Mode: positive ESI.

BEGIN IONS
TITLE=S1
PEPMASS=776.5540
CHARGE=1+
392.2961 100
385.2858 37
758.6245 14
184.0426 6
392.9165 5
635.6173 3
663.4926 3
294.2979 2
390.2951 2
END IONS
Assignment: Ion formula probably C45H79NO7P+. A better scan would help confirm this. RT = 2842 s

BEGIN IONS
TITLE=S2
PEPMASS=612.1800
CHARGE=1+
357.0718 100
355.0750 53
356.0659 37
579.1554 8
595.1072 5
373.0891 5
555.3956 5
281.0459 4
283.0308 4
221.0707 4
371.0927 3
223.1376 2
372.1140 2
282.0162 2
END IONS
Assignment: Reads as siloxane background ion. A better scan would help confirm this. Confidence 0.93. RT = 2844 s

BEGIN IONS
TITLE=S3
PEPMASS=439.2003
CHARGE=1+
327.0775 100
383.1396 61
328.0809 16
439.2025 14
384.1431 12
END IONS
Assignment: Likely formula C26H31O4P ([M+H]+, ion C26H32O4P+). Confidence 0.78. RT = 2847 s.
Peak formulas, by exact mass: 327.0775 = C18H16O4P+; 383.1396 = C22H24O4P+; 439.2025 = precursor
Possible structures for C26H31O4P [M+H]+ (probability): bis(4-tert-butylphenyl) phenyl phosphate, CC(C)(C)c1ccc(OP(=O)(Oc2ccccc2)Oc2ccc(C(C)(C)C)cc2)cc1 (0.30); bis(2-tert-butylphenyl) phenyl phosphate, CC(C)(C)c1ccccc1OP(=O)(Oc1ccccc1)Oc1ccccc1C(C)(C)C (0.12); (2,4-ditert-butylphenyl) diphenyl phosphate, CC(C)(C)c1ccc(OP(=O)(Oc2ccccc2)Oc2ccccc2)c(C(C)(C)C)c1 (0.03); none of these (0.55)

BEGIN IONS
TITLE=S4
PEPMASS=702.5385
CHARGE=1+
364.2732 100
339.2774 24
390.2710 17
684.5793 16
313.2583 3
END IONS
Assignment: The ion is C39H77NO7P+. Class: Glycerophospholipids. A better scan would help confirm this. Confidence 0.92. RT = 2864 s

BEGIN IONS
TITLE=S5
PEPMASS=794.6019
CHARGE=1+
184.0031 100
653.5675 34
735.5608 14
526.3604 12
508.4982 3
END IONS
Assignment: Ion formula probably C46H85NO7P+. A better scan would help confirm this. Confidence 0.70. RT = 2869 s

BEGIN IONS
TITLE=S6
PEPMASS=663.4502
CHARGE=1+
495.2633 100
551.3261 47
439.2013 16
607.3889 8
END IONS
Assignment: Likely Tris(2,4-di-tert-butylphenyl)phosphate, CC(C)(C)c1ccc(OP(=O)(Oc2ccc(C(C)(C)C)cc2C(C)(C)C)Oc2ccc(C(C)(C)C)cc2C(C)(C)C)c(C(C)(C)C)c1 or a close isomer (C42H63O4P, [M+H]+). Class: Organic phosphoric acids and derivatives. Confidence 0.75. RT = 2873 s.
Peak formulas, by exact mass: 439.2013 = C26H32O4P+; 495.2633 = C30H40O4P+; 551.3261 = C34H48O4P+; 607.3889 = C38H56O4P+
Possible structures for C42H63O4P [M+H]+ (probability): Tris(2,4-di-tert-butylphenyl)phosphate, CC(C)(C)c1ccc(OP(=O)(Oc2ccc(C(C)(C)C)cc2C(C)(C)C)Oc2ccc(C(C)(C)C)cc2C(C)(C)C)c(C(C)(C)C)c1 (0.40); tris(3,5-ditert-butylphenyl) phosphate, CC(C)(C)c1cc(OP(=O)(Oc2cc(C(C)(C)C)cc(C(C)(C)C)c2)Oc2cc(C(C)(C)C)cc(C(C)(C)C)c2)cc(C(C)(C)C)c1 (0.04); none of these (0.56)

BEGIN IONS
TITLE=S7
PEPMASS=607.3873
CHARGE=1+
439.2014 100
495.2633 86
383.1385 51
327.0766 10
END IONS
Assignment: Likely formula C38H55O4P ([M+H]+, ion C38H56O4P+). Confidence 0.86. RT = 2883 s.
Peak formulas, by exact mass: 327.0766 = C18H16O4P+; 383.1385 = C22H24O4P+; 439.2014 = C26H32O4P+; 495.2633 = C30H40O4P+
Possible structures for C38H55O4P [M+H]+ (probability): CC(C)(C)c1ccc(OP(=O)(Oc2ccc(C(C)(C)C)cc2C(C)(C)C)Oc2ccc(C(C)(C)C)cc2C(C)(C)C)cc1 (in silico) (0.16); (2-tert-butylphenyl) bis(2,4-ditert-butylphenyl) phosphate, CC(C)(C)c1ccc(OP(=O)(Oc2ccccc2C(C)(C)C)Oc2ccc(C(C)(C)C)cc2C(C)(C)C)c(C(C)(C)C)c1 (0.04); none of these (0.80)

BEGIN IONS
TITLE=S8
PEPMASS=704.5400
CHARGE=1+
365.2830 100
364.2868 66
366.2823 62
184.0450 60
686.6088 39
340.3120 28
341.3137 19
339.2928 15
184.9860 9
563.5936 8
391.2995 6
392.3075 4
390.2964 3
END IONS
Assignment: Ion formula probably C42H74NO7+. A better scan would help confirm this. Confidence 0.71. RT = 2888 s.
Peak formulas, by exact mass: 184.0450 = C4H10NO7+; 340.3120 = C25H40+•; 365.2830 = C26H37O+; 366.2823 = C18H40NO6+

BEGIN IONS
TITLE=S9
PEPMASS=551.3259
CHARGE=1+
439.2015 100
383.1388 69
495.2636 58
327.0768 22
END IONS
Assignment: Tentatively bis(2,4-ditert-butylphenyl) phenyl phosphate, CC(C)(C)c1ccc(OP(=O)(Oc2ccccc2)Oc2ccc(C(C)(C)C)cc2C(C)(C)C)c(C(C)(C)C)c1 or a related isomer (C34H47O4P, [M+H]+). Class: Organic phosphoric acids and derivatives. Confidence 0.52. RT = 2892 s.
Peak formulas, by exact mass: 327.0768 = C18H16O4P+; 383.1388 = C22H24O4P+; 439.2015 = C26H32O4P+; 495.2636 = C30H40O4P+
Possible structures for C34H47O4P [M+H]+ (probability): bis(2,4-ditert-butylphenyl) phenyl phosphate, CC(C)(C)c1ccc(OP(=O)(Oc2ccccc2)Oc2ccc(C(C)(C)C)cc2C(C)(C)C)c(C(C)(C)C)c1 (0.34); none of these (0.66)

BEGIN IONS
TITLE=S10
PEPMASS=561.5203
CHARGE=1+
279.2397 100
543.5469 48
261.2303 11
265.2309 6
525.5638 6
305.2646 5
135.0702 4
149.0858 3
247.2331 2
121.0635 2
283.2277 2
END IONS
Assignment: Ion formula probably C37H69O3+. A better scan would help confirm this. Much of the strong signal is not assigned to this ion. RT = 2899 s

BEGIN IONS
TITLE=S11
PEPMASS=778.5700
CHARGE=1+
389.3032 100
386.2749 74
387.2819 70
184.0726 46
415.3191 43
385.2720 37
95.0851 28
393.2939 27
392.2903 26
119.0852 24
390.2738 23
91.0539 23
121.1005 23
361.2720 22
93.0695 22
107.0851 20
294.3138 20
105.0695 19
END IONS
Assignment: Ion formula probably C45H81NO7P+. Confidence 0.59. RT = 2901 s.
Peak formulas, by exact mass: 91.0539 = C7H7+; 93.0695 = C7H9+; 95.0851 = C7H11+; 105.0695 = C8H9+; 107.0851 = C8H11+; 119.0852 = C9H11+; 121.1005 = C9H13+; 184.0726 = C5H15NO4P+; 294.3138 = C20H40N+; 361.2720 = C23H37O3+; 385.2720 = C25H37O3+; 389.3032 = C25H41O3+; 390.2738 = C20H41NO4P+; 392.2903 = C20H43NO4P+; 415.3191 = C27H43O3+

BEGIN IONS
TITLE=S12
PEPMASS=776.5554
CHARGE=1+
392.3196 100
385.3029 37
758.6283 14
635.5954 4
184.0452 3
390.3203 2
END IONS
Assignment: The ion is C45H79NO7P+. Class: Glycerophospholipids. A better scan would help confirm this. Confidence 0.97. RT = 2906 s

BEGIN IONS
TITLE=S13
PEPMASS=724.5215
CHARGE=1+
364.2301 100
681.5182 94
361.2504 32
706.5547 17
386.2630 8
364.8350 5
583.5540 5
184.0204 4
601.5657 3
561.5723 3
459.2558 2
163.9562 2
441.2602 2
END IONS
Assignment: Ion formula probably C41H75NO7P+. Class: Glycerophospholipids. A better scan would help confirm this. Confidence 0.83. RT = 2915 s.
Peak formulas, by exact mass: 361.2504 = C26H33O+; 681.5182 = C40H74O6P+

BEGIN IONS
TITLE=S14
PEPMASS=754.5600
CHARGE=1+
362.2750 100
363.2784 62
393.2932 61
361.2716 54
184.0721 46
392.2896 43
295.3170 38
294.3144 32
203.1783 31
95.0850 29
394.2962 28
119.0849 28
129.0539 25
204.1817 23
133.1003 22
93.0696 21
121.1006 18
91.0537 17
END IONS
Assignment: Fragments with one fitting formula: 133.1003 C10H13+, 129.0539 C6H9O3+, 121.1006 C9H13+, 119.0849 C9H11+, 95.0850 C7H11+, 93.0696 C7H9+, 91.0537 C7H7+. Commonly read as 91.0537 (benzyl or tropylium), though other structures fit. RT = 2921 s

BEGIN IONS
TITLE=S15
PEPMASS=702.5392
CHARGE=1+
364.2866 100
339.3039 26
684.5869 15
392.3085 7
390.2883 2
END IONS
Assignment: Ion formula probably C39H77NO7P+. A better scan would help confirm this. Confidence 0.71. RT = 2928 s.
Peak formulas, by exact mass: 339.3039 = C25H39+

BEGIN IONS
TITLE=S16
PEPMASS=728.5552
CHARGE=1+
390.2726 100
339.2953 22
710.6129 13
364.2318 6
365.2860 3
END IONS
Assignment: The ion is C41H79NO7P+. RT = 2939 s

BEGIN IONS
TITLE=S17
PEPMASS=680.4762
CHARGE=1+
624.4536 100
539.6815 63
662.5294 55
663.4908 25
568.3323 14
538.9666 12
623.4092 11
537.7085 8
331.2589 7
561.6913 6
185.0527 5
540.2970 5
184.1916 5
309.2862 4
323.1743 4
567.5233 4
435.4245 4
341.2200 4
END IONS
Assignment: Ion formula probably C42H67NO4P+. This ion alone may not settle the call. Much of the strong signal is not assigned to this ion. RT = 2940 s

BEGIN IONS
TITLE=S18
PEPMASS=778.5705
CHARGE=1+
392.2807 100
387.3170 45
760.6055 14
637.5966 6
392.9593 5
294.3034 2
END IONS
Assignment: Ion formula probably C45H81NO7P+. A better scan would help confirm this. Confidence 0.82. RT = 2963 s

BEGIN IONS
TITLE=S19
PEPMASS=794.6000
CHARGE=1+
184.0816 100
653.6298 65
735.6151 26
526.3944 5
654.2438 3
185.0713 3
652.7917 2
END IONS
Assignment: Ion formula probably C46H85NO7P+. RT = 2964 s

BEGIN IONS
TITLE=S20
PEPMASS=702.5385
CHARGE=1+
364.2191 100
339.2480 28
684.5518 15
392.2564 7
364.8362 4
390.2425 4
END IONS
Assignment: The ion is C39H77NO7P+. A better scan would help confirm this. RT = 2991 s

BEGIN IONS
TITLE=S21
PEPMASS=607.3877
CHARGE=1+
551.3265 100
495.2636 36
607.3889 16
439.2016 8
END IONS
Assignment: Likely formula C38H55O4P ([M+H]+, ion C38H56O4P+). Confidence 0.72. RT = 2997 s.
Peak formulas, by exact mass: 439.2016 = C26H32O4P+; 495.2636 = C30H40O4P+; 551.3265 = C34H48O4P+; 607.3889 = precursor
Possible structures for C38H55O4P [M+H]+ (probability): CC(C)(C)c1ccc(OP(=O)(Oc2ccc(C(C)(C)C)cc2C(C)(C)C)Oc2ccc(C(C)(C)C)cc2C(C)(C)C)cc1 (in silico) (0.12); (2-tert-butylphenyl) bis(2,4-ditert-butylphenyl) phosphate, CC(C)(C)c1ccc(OP(=O)(Oc2ccccc2C(C)(C)C)Oc2ccc(C(C)(C)C)cc2C(C)(C)C)c(C(C)(C)C)c1 (0.04); CC(C)(C)CC(C)(C)c1ccc(OP(=O)(Oc2ccc(C(C)(C)C)cc2)Oc2ccc(C(C)(C)CC(C)(C)C)cc2)cc1 (in silico) (0.03); none of these (0.81)

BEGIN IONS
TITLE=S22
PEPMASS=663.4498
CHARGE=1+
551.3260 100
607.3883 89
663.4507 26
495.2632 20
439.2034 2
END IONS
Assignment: Tentatively Tris(2,4-di-tert-butylphenyl)phosphate, CC(C)(C)c1ccc(OP(=O)(Oc2ccc(C(C)(C)C)cc2C(C)(C)C)Oc2ccc(C(C)(C)C)cc2C(C)(C)C)c(C(C)(C)C)c1 (C42H63O4P, [M+H]+). Class: Organic phosphoric acids and derivatives. Confidence 0.50. RT = 2999 s.
Peak formulas, by exact mass: 495.2632 = C30H40O4P+; 551.3260 = C34H48O4P+; 607.3883 = C38H56O4P+; 663.4507 = precursor
Possible structures for C42H63O4P [M+H]+ (probability): Tris(2,4-di-tert-butylphenyl)phosphate, CC(C)(C)c1ccc(OP(=O)(Oc2ccc(C(C)(C)C)cc2C(C)(C)C)Oc2ccc(C(C)(C)C)cc2C(C)(C)C)c(C(C)(C)C)c1 (0.50); none of these (0.50)

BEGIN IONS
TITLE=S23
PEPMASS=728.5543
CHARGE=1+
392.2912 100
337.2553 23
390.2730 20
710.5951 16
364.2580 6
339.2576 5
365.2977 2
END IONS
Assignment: Ion formula probably C41H79NO7P+. A better scan would help confirm this. Confidence 0.69. RT = 3001 s.
Peak formulas, by exact mass: 364.2580 = C18H39NO4P+; 392.2912 = C20H43NO4P+

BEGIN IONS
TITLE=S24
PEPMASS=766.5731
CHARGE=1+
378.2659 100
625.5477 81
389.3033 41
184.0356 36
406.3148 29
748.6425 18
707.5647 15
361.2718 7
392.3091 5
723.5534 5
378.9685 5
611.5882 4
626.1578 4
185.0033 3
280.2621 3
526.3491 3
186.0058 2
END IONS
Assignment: Ion formula probably C44H81NO7P+. A better scan would help confirm this. Confidence 0.77. RT = 3003 s.
Peak formulas, by exact mass: 184.0356 = C4H11NO5P+; 361.2718 = C23H37O3+; 389.3033 = C25H41O3+

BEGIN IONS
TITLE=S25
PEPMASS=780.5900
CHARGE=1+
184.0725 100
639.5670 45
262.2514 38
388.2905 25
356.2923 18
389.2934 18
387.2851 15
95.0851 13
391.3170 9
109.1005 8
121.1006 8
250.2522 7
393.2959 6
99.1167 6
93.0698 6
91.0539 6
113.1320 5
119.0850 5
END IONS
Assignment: Ion formula probably C45H83NO7P+. Class: Glycerophospholipids. Confidence 0.86. RT = 3015 s.
Peak formulas, by exact mass: 91.0539 = C7H7+; 93.0698 = C7H9+; 95.0851 = C7H11+; 99.1167 = C7H15+; 109.1005 = C8H13+; 113.1320 = C8H17+; 119.0850 = C9H11+; 121.1006 = C9H13+; 184.0725 = C5H15NO4P+; 250.2522 = C17H32N+; 262.2514 = C18H32N+; 356.2923 = C24H38NO+; 639.5670 = C43H75O3+

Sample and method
Organism or sample type: Homo sapiens
Acquired on: LTQ Orbitrap Velos
Preparation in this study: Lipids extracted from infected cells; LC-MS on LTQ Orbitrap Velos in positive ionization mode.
Treatment: icSARS-CoV infection
Method: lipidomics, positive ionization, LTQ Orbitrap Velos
Time: 72 h post-infection
Dose: MOI 5
Material: cells
Strain: 2B4
Title: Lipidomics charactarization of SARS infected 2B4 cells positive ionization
